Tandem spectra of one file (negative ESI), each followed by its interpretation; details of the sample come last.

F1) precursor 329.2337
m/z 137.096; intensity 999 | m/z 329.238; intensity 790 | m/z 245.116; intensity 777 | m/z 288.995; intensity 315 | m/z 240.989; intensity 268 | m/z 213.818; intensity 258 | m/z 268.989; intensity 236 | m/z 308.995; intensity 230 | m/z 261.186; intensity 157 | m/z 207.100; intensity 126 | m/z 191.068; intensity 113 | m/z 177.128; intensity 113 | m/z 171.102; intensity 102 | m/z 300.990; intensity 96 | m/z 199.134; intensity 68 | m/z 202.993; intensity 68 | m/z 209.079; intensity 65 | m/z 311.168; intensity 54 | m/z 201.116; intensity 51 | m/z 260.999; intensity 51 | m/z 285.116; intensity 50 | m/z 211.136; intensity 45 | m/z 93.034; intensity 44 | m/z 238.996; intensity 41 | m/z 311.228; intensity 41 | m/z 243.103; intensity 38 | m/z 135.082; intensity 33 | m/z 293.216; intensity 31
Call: Best ion formula, uncertain: C18H33O5-. The spectrum may be mixed. Elutes at 6.7 min. Collision energy 40.

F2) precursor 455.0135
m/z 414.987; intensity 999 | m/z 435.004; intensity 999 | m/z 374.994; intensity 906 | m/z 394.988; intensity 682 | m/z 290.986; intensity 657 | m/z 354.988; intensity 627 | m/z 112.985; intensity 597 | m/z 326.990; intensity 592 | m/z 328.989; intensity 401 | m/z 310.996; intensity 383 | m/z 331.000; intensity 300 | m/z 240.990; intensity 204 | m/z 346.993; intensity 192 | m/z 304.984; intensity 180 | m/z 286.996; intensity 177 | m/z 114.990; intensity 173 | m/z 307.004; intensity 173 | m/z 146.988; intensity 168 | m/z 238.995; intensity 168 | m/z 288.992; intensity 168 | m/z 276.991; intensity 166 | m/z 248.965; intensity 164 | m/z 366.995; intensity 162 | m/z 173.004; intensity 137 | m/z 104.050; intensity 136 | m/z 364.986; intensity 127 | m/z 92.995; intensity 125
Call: Neutral losses: HF to 435.004, C2H4O2 to 394.988. The spectrum may be mixed. Elutes at 6.7 min. Collision energy 40.

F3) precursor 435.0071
m/z 435.005; intensity 999; ion C14H10F7N2O2S2- precursor | m/z 414.997; intensity 465; ion C14H9F6N2O2S2- loss of HF | m/z 216.890; intensity 387 | m/z 374.998; intensity 380; ion C13H8F7NS2-• | m/z 394.997; intensity 330; ion C13H10F7O2S2- loss of CN2 | m/z 326.993; intensity 280 | m/z 354.990; intensity 249 | m/z 290.993; intensity 188 | m/z 328.990; intensity 180 | m/z 346.997; intensity 163 | m/z 112.986; intensity 119 | m/z 300.990; intensity 108; ion C11H4F7S- | m/z 240.990; intensity 107; ion C6H4F7S- | m/z 288.992; intensity 96; ion C12H5F4O2S- | m/z 268.987; intensity 94; ion C7H7F6S2- | m/z 238.995; intensity 87 | m/z 116.996; intensity 87; ion C5F3- | m/z 286.996; intensity 86 | m/z 216.990; intensity 85 | m/z 92.996; intensity 84; ion C3F3- | m/z 266.989; intensity 83 | m/z 331.003; intensity 79 | m/z 304.987; intensity 76 | m/z 108.991; intensity 74; ion C3F3O- | m/z 278.988; intensity 73 | m/z 276.995; intensity 72 | m/z 334.995; intensity 71 | m/z 310.994; intensity 70
Call: Best ion formula, uncertain: C14H10F7N2O2S2-. A better scan would help confirm this. The spectrum may be mixed. Elutes at 6.7 min. Collision energy 40.

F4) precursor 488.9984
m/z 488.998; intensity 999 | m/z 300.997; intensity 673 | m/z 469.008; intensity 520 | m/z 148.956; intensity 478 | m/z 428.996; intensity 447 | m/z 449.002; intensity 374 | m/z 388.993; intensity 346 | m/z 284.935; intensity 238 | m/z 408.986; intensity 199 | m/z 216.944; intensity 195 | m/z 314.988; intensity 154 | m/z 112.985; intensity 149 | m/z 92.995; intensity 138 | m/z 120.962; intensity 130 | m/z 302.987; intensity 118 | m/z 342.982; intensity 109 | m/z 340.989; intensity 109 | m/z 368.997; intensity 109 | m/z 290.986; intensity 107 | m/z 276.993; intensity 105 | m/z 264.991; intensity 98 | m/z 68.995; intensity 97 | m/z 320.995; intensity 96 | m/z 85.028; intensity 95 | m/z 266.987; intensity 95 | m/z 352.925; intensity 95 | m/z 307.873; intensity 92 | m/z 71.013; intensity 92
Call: No confident match or formula. The spectrum may be mixed. Elutes at 6.7 min. Collision energy 40.

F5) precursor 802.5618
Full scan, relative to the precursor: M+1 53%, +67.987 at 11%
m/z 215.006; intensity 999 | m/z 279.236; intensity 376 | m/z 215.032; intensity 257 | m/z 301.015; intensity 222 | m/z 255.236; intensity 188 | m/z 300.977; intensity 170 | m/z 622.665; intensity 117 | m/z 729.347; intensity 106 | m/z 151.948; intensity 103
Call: A weak lead: PC 34:2, C42H80NO8P, [M+HCOO]-. Elutes at 6.7 min. Collision energy 40.

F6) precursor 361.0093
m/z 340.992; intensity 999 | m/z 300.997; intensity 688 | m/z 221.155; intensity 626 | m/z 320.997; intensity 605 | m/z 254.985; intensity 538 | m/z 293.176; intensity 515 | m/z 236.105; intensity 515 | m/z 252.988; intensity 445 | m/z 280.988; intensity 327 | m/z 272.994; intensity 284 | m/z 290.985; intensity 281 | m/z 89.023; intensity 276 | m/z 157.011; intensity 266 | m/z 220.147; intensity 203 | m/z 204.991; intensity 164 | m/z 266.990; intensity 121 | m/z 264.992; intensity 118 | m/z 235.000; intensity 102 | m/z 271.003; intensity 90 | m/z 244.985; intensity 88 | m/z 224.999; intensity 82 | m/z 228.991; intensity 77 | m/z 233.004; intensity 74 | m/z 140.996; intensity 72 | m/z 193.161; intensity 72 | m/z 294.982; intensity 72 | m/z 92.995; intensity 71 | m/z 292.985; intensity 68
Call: Unassigned. The spectrum may be mixed. Elutes at 6.7 min. Collision energy 40.

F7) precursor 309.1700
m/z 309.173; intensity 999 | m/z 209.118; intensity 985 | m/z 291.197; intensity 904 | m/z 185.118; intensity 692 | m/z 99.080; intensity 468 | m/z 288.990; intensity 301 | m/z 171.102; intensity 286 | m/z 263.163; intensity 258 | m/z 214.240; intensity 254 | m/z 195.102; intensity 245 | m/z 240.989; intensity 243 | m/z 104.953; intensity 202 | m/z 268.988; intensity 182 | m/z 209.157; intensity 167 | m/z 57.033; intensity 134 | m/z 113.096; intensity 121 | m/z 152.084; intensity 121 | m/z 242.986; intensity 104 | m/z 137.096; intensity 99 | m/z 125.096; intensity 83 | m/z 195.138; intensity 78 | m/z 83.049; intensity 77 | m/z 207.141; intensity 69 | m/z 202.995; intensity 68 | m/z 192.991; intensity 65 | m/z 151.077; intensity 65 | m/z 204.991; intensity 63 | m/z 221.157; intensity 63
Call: Best ion formula, uncertain: C17H25O5-. This ion alone may not settle the call. The spectrum may be mixed. Elutes at 6.7 min. Collision energy 40.

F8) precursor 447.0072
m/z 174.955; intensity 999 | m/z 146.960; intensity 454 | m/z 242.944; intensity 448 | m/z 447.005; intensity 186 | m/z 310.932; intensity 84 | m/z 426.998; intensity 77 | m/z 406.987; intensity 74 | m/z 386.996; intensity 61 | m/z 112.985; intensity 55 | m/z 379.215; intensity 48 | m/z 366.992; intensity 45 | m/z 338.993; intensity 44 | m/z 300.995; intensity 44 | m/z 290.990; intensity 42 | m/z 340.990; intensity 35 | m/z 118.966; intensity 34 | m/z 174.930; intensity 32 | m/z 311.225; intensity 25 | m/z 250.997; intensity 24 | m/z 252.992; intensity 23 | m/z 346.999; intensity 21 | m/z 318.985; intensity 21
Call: Likely inorganic or metal-containing ion. The spectrum may be mixed. Elutes at 6.7 min. Collision energy 40.

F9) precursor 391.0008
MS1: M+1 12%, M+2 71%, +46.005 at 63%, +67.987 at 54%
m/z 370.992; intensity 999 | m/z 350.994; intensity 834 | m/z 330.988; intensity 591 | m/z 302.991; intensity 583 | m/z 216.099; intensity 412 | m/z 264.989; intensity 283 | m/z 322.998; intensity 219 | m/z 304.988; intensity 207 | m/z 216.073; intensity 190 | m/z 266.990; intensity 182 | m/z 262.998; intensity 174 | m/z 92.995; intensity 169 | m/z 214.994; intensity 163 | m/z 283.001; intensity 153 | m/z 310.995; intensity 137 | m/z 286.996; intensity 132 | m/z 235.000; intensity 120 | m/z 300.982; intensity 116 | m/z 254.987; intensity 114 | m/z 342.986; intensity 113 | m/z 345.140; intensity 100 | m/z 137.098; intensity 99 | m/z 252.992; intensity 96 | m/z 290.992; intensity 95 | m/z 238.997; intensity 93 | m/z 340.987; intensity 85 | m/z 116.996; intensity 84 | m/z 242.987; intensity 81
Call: Likely metal adduct ion. Elutes at 6.7 min. Collision energy 40.

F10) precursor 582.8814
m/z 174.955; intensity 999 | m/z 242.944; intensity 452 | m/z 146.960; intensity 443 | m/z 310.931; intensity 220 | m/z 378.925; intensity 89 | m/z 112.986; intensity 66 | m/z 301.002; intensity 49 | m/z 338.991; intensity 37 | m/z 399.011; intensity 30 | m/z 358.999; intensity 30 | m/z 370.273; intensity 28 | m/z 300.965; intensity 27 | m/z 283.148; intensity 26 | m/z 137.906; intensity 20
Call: Likely inorganic or metal-containing ion. The spectrum may be mixed. Elutes at 6.7 min. Collision energy 40.

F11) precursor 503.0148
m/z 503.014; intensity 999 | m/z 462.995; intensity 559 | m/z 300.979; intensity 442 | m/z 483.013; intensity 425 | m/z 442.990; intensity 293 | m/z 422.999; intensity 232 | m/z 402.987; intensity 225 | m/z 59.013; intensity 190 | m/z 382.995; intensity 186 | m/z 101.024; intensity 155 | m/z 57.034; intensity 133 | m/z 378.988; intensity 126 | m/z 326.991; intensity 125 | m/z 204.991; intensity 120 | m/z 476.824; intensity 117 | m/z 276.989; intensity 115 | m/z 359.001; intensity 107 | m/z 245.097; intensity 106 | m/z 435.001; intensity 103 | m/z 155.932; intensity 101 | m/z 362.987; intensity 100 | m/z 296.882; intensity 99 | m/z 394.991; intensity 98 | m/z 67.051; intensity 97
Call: Neutral losses: C2H4O2 to 442.990. The spectrum may be mixed. Elutes at 6.8 min. Collision energy 40.

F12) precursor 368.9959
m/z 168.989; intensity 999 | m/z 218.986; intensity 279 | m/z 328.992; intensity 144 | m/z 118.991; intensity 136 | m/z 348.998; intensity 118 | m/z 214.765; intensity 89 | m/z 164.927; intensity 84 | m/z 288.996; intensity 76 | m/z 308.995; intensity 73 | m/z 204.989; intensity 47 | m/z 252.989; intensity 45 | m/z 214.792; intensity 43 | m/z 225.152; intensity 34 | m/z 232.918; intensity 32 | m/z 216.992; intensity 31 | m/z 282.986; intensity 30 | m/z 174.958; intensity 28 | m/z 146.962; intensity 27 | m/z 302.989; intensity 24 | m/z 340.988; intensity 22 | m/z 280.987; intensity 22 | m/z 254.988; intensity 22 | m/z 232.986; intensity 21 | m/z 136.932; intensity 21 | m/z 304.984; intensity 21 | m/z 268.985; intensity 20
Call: Candidate ion formulas, none certain: C14H10ClN2O6S- 0.26. The spectrum may be mixed. Elutes at 6.8 min. Collision energy 40.

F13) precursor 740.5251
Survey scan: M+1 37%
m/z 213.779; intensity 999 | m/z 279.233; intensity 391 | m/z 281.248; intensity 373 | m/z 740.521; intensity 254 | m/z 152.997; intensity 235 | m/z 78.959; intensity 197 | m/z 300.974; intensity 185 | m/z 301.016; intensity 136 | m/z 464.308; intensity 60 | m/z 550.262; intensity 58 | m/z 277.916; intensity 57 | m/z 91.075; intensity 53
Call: Best ion formula, uncertain: C41H75NO8P-. Elutes at 6.8 min. Collision energy 40.

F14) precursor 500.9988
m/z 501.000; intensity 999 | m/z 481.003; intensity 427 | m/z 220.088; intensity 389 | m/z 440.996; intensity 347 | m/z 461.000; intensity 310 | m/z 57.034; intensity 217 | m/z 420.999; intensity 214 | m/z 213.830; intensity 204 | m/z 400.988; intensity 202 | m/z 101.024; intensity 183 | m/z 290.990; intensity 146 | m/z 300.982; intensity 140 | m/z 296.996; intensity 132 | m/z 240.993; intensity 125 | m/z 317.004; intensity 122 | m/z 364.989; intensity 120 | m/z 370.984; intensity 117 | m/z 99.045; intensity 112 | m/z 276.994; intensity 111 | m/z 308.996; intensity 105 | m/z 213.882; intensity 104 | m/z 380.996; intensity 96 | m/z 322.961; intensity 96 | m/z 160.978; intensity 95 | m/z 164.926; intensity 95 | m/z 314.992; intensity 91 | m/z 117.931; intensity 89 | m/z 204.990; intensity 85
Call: Unassigned. The spectrum may be mixed. Elutes at 6.8 min. Collision energy 40.

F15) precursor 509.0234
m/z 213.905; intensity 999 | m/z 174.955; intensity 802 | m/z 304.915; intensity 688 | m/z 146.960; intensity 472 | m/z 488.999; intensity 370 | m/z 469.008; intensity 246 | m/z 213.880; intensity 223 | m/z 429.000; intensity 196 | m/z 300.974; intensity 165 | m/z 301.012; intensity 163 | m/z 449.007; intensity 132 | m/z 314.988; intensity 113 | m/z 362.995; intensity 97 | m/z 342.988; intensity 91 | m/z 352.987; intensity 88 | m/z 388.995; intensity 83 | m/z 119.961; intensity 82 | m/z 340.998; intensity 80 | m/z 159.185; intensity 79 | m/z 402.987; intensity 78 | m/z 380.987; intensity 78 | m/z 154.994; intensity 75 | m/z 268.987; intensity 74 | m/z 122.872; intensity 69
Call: Likely inorganic or metal-containing ion. A better scan would help confirm this. The spectrum may be mixed. Elutes at 6.8 min. Collision energy 40.

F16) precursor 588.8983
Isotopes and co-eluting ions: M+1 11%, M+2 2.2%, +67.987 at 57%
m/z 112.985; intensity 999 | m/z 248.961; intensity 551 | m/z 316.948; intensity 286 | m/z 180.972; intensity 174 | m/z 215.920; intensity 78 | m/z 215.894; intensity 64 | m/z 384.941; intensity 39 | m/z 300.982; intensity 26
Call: Likely inorganic or metal-containing ion. Elutes at 6.8 min. Collision energy 40.

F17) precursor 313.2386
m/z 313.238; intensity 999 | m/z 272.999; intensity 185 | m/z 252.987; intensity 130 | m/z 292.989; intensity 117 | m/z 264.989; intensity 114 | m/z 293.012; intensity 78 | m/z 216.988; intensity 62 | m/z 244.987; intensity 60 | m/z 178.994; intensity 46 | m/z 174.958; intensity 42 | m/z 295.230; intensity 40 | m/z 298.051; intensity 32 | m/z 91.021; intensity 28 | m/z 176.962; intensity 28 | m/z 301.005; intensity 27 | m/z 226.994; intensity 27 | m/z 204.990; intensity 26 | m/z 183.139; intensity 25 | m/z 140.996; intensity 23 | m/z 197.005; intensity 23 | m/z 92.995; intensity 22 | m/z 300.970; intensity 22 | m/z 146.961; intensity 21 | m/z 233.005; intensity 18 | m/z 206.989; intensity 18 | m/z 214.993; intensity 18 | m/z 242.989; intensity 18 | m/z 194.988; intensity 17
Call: No annotation. The spectrum may be mixed. Elutes at 6.8 min. Collision energy 40.

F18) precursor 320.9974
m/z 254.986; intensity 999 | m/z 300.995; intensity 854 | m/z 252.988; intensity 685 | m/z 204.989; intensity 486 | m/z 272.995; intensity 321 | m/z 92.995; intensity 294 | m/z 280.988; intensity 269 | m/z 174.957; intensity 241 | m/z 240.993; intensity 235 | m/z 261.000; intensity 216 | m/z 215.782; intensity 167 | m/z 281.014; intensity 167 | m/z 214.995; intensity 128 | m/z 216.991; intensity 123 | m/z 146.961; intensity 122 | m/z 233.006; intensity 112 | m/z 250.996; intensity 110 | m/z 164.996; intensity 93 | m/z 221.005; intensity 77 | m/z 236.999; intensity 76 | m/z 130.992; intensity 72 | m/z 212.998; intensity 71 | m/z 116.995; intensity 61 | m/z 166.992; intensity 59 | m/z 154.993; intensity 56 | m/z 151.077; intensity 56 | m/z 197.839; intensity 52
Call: Likely metal adduct ion. The spectrum may be mixed. Elutes at 6.8 min. Collision energy 40.

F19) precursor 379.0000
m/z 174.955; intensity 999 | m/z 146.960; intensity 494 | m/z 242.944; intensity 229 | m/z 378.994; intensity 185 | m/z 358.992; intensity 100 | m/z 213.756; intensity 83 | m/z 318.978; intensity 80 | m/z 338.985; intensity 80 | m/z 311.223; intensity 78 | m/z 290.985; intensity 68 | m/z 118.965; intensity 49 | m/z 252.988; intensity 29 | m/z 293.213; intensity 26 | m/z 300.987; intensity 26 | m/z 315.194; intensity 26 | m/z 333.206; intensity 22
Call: Likely inorganic or metal-containing ion. The spectrum may be mixed. Elutes at 6.8 min. Collision energy 40.

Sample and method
Species: Triticum aestivum
MS platform: Thermo Q Exactive HF-X Orbitrap
Study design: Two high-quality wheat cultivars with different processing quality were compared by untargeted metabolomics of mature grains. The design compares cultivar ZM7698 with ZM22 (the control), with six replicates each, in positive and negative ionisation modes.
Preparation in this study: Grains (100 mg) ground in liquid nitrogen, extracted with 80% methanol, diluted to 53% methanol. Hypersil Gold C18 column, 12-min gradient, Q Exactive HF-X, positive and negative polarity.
Method: negative polarity, C18
Material: grain
Strain: Zhengmai 7698
Extract: 80% methanol
Dataset: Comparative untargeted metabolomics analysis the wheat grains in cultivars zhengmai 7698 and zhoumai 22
